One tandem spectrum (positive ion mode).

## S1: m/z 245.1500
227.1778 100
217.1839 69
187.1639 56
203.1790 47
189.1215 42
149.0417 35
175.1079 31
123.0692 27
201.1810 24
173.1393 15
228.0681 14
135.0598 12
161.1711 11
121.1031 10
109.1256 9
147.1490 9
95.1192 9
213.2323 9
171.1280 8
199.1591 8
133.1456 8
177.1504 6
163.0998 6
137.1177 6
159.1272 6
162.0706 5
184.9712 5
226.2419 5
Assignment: Best ion formula, uncertain: C14H22NaO2+. This ion alone may not settle the call. Some main peaks are unassigned, so the spectrum may be mixed. Elutes at 586 s.

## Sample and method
Species: Homo sapiens
MS platform: LTQ Orbitrap Velos
Preparation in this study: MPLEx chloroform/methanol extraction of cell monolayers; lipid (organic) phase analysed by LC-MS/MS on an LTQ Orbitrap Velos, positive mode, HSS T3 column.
Material: primary human airway epithelial cells
Method: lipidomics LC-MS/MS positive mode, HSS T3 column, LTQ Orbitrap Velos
Treatment: mock infection
Time: 36 h
Data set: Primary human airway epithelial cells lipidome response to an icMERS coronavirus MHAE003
